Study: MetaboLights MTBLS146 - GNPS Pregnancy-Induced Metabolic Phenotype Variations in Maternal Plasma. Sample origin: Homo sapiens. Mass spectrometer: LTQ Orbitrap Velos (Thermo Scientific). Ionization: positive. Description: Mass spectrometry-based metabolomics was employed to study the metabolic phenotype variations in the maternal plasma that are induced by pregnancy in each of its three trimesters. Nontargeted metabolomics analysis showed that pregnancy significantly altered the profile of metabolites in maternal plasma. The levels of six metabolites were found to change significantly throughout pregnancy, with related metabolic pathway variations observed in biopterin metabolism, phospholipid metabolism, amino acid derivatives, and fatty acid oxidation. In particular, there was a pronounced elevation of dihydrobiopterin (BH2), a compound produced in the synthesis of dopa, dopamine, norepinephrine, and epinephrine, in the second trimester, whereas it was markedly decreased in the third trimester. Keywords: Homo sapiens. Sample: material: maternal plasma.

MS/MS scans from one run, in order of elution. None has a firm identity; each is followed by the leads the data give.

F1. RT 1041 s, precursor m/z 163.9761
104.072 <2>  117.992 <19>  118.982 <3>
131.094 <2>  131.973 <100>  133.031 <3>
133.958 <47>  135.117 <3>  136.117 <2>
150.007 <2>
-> Likely inorganic or metal-containing ion. A better scan would help confirm this.

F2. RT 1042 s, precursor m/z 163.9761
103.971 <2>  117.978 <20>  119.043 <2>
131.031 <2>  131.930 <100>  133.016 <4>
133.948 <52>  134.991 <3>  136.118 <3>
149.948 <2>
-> Likely inorganic or metal-containing ion.

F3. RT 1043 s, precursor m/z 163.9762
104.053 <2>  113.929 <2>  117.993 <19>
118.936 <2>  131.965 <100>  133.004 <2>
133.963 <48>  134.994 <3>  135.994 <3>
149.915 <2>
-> Likely inorganic or metal-containing ion. A better scan would help confirm this.

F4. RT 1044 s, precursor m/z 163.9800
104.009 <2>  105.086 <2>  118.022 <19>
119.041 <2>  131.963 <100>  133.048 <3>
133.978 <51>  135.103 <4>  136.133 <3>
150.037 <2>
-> Likely inorganic or metal-containing ion. A better scan would help confirm this.

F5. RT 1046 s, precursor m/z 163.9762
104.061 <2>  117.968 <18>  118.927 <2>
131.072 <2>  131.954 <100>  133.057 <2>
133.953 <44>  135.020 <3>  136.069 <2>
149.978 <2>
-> Likely inorganic or metal-containing ion. A better scan would help confirm this.

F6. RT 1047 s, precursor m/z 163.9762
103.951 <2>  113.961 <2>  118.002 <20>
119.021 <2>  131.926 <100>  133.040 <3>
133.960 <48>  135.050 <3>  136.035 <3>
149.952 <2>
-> Likely inorganic or metal-containing ion. A better scan would help confirm this.

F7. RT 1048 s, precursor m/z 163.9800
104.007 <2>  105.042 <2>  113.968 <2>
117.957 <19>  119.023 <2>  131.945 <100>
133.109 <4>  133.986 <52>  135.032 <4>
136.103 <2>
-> Likely inorganic or metal-containing ion. A better scan would help confirm this.

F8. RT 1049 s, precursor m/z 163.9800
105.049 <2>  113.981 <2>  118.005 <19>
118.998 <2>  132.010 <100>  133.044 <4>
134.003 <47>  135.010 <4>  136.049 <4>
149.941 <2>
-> Likely inorganic or metal-containing ion. A better scan would help confirm this.

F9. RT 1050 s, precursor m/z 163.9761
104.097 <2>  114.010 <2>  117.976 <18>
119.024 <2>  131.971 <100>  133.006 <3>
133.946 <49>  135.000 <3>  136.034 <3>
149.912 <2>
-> Likely inorganic or metal-containing ion. A better scan would help confirm this.

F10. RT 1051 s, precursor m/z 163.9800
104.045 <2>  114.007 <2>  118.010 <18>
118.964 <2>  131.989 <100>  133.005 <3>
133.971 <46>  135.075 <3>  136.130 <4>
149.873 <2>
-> Likely chromium adduct ion: CrC5H6NO2+. A better scan would help confirm this.

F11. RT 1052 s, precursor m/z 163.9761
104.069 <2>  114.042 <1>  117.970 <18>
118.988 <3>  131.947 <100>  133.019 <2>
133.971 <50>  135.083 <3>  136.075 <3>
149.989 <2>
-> Likely inorganic or metal-containing ion. A better scan would help confirm this.

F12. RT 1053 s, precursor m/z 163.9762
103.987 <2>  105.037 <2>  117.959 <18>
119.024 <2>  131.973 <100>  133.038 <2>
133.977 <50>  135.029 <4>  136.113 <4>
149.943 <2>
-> Likely inorganic or metal-containing ion.

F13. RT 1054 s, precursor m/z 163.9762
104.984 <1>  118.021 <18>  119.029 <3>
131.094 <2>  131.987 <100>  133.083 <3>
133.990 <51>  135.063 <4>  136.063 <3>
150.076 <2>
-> Likely nickel adduct ion: NiC7H6O+. A better scan would help confirm this.

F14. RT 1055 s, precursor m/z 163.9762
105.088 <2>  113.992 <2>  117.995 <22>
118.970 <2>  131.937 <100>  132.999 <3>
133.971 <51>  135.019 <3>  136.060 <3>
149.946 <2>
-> Likely inorganic or metal-containing ion. A better scan would help confirm this.

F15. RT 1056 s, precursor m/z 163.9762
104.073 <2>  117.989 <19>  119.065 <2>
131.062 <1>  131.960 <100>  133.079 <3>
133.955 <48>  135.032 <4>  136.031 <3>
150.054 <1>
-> Likely inorganic or metal-containing ion. A better scan would help confirm this.
